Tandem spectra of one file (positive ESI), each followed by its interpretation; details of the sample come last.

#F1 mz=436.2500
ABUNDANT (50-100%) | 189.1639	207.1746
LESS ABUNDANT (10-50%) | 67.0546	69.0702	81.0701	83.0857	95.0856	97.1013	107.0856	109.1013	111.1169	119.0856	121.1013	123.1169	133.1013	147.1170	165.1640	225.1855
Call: Tentative formulas, best first: C27H34NO4+ (100% of fragment height). Low-mass fragments fit 165.1640 C12H21+, 147.1170 C11H15+, 123.1169 C9H15+, 119.0856 C9H11+, 111.1169 C8H15+, 109.1013 C8H13+, 107.0856 C8H11+, 97.1013 C7H13+, 95.0856 C7H11+, 83.0857 C6H11+, 81.0701 C6H9+, 69.0702 C5H9+, 67.0546 C5H7+. Eluted at 243 s.

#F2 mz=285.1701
ABUNDANT (50-100%) | 81.0701 [C6H9+]	95.0856 [C7H11+]	109.1013 [C8H13+]	133.1013	151.1120 [C10H15O+]	249.1485 [C15H21O3+ (loss of 2 H2O)]
LESS ABUNDANT (10-50%) | 67.0547 [C5H7+]	69.0703 [C5H9+]	71.0859 [C5H11+]	93.0700 [C7H9+]	105.0700 [C8H9+]	107.0856 [C8H11+]	119.0857 [C9H11+]	169.1225 [C10H17O2+]	203.1435 [C14H19O+ (loss of CH6O4)]	221.1541 [C14H21O2+ (loss of CH2O2 + H2O)]	231.1383 [C15H19O2+ (loss of 3 H2O)]	249.1848
Call: Ion formula probably C15H25O5+. Eluted at 243 s.

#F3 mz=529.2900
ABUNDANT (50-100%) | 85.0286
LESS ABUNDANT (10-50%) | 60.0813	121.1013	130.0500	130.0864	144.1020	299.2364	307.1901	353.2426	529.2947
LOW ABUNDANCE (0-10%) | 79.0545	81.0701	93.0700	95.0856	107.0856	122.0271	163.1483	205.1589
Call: Tentative formulas, best first: C29H41N2O7+ (96% of fragment height). Low-mass fragments fit 163.1483 C12H19+, 130.0500 C5H8NO3+, 107.0856 C8H11+, 95.0856 C7H11+, 93.0700 C7H9+, 85.0286 C4H5O2+, 81.0701 C6H9+, 79.0545 C6H7+, 60.0813 C3H10N+. Possible markers: 85.0286 (the acylcarnitine marker). Eluted at 244 s.

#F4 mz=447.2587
ABUNDANT (50-100%) | 69.0703 [C5H9+]	81.0701 [C6H9+]	95.0857 [C7H11+]	109.1013 [C8H13+]	217.1954 [C16H25+]	235.2059 [C16H27O+]
LESS ABUNDANT (10-50%) | 67.0546 [C5H7+]	83.0857 [C6H11+]	97.1014 [C7H13+]	107.0856 [C8H11+]	121.1013	123.1169 [C9H15+]	133.1013	135.1169 [C10H15+]	147.1169 [C11H15+]	161.1327 [C12H17+]	191.1796 [C14H23+]	253.2166 [C16H29O2+]
Call: Ion formula probably C22H39O9+. Eluted at 244 s.

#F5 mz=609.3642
ABUNDANT (50-100%) | 141.0184 [C6H5O4+]	397.3108 [C27H41O2+]	415.3212 [C27H43O3+]	433.3320 [C27H45O4+]
LESS ABUNDANT (10-50%) | 81.0701 [C6H9+]	95.0856 [C7H11+]	97.0649 [C6H9O+]	109.1013 [C8H13+]	159.1171 [C12H15+]	177.1276 [C12H17O+]	301.1543	379.3000 [C27H39O+]	416.3247
LOW ABUNDANCE (0-10%) | 109.0649 [C7H9O+]	145.1014 [C11H13+]	147.1171 [C11H15+]	269.1900 [C19H25O+]	398.3138
Call: C33H53O10+; most likely C33H52O10 as [M+H]+. No structure assigned. Eluted at 245 s.

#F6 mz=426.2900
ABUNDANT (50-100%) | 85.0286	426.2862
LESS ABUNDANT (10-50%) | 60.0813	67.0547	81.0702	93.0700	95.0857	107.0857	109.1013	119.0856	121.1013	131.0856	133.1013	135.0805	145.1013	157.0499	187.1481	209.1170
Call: Low-mass fragments fit 145.1013 C11H13+, 131.0856 C10H11+, 119.0856 C9H11+, 109.1013 C8H13+, 107.0857 C8H11+, 95.0857 C7H11+, 93.0700 C7H9+, 85.0286 C4H5O2+, 81.0702 C6H9+, 67.0547 C5H7+, 60.0813 C3H10N+. Possible markers: 85.0286 (the acylcarnitine marker). Eluted at 245 s.

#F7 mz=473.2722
ABUNDANT (50-100%) | 81.0702 [C6H9+]	95.0857 [C7H11+]	279.2318 [C18H31O2+]
LESS ABUNDANT (10-50%) | 67.0547 [C5H7+]	69.0703 [C5H9+]	93.0701 [C7H9+]	99.0806 [C6H11O+]	107.0857 [C8H11+]	109.1014 [C8H13+]	113.0963 [C7H13O+]	121.1014	123.1170 [C9H15+]	133.1014	135.1169 [C10H15+]	147.1171 [C11H15+]	243.2111 [C18H27+]	261.2216 [C18H29O+]	454.2931
Call: Ion formula probably C24H41O9+. Eluted at 246 s.

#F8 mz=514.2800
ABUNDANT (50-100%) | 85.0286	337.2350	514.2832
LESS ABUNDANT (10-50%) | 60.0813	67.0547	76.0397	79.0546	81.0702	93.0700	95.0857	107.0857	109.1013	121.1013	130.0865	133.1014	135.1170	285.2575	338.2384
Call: Low-mass fragments fit 135.1170 C10H15+, 109.1013 C8H13+, 107.0857 C8H11+, 95.0857 C7H11+, 93.0700 C7H9+, 85.0286 C4H5O2+, 81.0702 C6H9+, 79.0546 C6H7+, 76.0397 C2H6NO2+, 67.0547 C5H7+, 60.0813 C3H10N+. Possible markers: 85.0286 (the acylcarnitine marker). Eluted at 247 s.

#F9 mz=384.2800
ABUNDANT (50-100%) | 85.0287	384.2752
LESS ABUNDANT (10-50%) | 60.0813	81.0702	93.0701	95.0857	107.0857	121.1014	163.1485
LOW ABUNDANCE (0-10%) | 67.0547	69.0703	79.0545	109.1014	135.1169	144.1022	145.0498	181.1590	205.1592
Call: Low-mass fragments fit 163.1485 C12H19+, 109.1014 C8H13+, 107.0857 C8H11+, 95.0857 C7H11+, 93.0701 C7H9+, 85.0287 C4H5O2+, 81.0702 C6H9+, 79.0545 C6H7+, 69.0703 C5H9+, 67.0547 C5H7+, 60.0813 C3H10N+. Possible markers: 85.0287 (the acylcarnitine marker). Eluted at 248 s.

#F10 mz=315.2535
ABUNDANT (50-100%) | 67.0547 [C5H7+]	81.0702 [C6H9+]	85.0286 [C4H5O2+]	95.0857 [C7H11+]	109.1014 [C8H13+]	279.2318 [C18H31O2+ (loss of 2 H2O)]
LESS ABUNDANT (10-50%) | 69.0703 [C5H9+]	83.0858 [C6H11+]	93.0701 [C7H9+]	97.1014 [C7H13+]	107.0857 [C8H11+]	121.1013	123.1170 [C9H15+]	135.1169 [C10H15+]	137.1327 [C10H17+]	139.1119 [C9H15O+]	147.1170 [C11H15+]	261.2215 [C18H29O+ (loss of 3 H2O)]
Call: Tentatively the lipid FA 18:1;O2 (C18H34O4, [M+H]+). Eluted at 248 s.

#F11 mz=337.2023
ABUNDANT (50-100%) | 81.0702 [C6H9+]	85.0287 [C4H5O2+]	93.0701 [C7H9+]	95.0857 [C7H11+]	107.0857 [C8H11+]	119.0857 [C9H11+]	133.1014	301.2160	319.2296
LESS ABUNDANT (10-50%) | 69.0703 [C5H9+]	105.0700 [C8H9+]	109.1014 [C8H13+]	121.1014	131.0857 [C10H11+]	145.1014 [C11H13+]	147.1171 [C11H15+]	301.1795 [C19H25O3+ (loss of 2 H2O)]	319.1900 [C19H27O4+ (loss of H2O)]
Call: Ion formula probably C19H29O5+. Eluted at 249 s.

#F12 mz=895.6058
ABUNDANT (50-100%) | 309.2575 [C23H33+]	448.3065 [C26H42NO5+]
LESS ABUNDANT (10-50%) | 145.1014 [C11H13+]	337.2529 [C24H33O+]	355.2639 [C24H35O2+]	373.2744 [C24H37O3+]	430.2959 [C26H40NO4+]	449.3098
LOW ABUNDANCE (0-10%) | 147.1171	149.1328 [C11H17+]	199.1484 [C15H19+]	201.1639	215.1800 [C16H23+]	245.1540	310.2609	319.2421 [C24H31+]	356.2680	412.2852 [C26H38NO3+]
Call: Ion formula probably C52H83N2O10+. Likely class: Steroids and steroid derivatives. Eluted at 250 s.

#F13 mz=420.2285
ABUNDANT (50-100%) | 166.0866 [C9H12NO2+]	295.1439 [C18H19N2O2+]
LESS ABUNDANT (10-50%) | 130.0653 [C9H8N+]	180.1021 [C10H14NO2+]
LOW ABUNDANCE (0-10%) | 81.0702	291.1704 [C16H23N2O3+]	296.1471	303.1700 [C17H23N2O3+]
Call: Ion formula probably C25H30N3O3+. Eluted at 251 s.

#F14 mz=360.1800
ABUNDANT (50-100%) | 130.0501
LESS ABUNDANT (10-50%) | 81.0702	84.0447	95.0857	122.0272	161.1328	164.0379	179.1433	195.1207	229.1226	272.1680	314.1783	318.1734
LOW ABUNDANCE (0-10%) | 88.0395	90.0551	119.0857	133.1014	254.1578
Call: Low-mass fragments fit 161.1328 C12H17+, 130.0501 C5H8NO3+, 119.0857 C9H11+, 95.0857 C7H11+, 90.0551 C3H8NO2+, 88.0395 C3H6NO2+, 84.0447 C4H6NO+, 81.0702 C6H9+. Possible markers: 84.0447 (glutamate or glutamine fragment). Eluted at 251 s.

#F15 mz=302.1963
ABUNDANT (50-100%) | 130.0501 [C5H8NO3+]	148.0607 [C5H10NO4+ (*NC(CCC(=O)O)C(=O)O)]
LESS ABUNDANT (10-50%) | 57.0705 [C4H9+ (*CCCC)]	71.0860 [C5H11+ (*CCCCC)]	81.0702 [C6H9+]	84.0447 [C4H6NO+]	85.0287 [C4H5O2+]	95.0857 [C7H11+]	102.0552 [C4H8NO2+]	180.1022
LOW ABUNDANCE (0-10%) | 85.1014 [C6H13+ (*CCCCCC)]	107.0857 [C8H11+]	109.1013 [C8H13+]	121.1014	124.0760 [C7H10NO+]	135.1169 [C10H15+]	155.1433 [C10H19O+ (*C(=O)CCCCCCCCC)]	247.1695
Call: [M+H]+ of C15H27NO5, probably Glu-C10:0, CCCCCCCCCC(=O)NC(CCC(=O)O)C(=O)O. Likely class: Carboxylic acids and derivatives. Eluted at 252 s.
Structure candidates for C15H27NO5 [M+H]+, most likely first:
- 0.73 Glu-C10:0, CCCCCCCCCC(=O)NC(CCC(=O)O)C(=O)O
- 0.27 not listed

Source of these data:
Species: Homo sapiens
Acquired on: Q Exactive
Sample metadata: material: urine; extract: methanol; method: C18 positive ESI, Q Exactive; clinical group: healthy
Study: Amerindians UrbanizationGradient
Keywords: feces, urine, skin, urban
Accession: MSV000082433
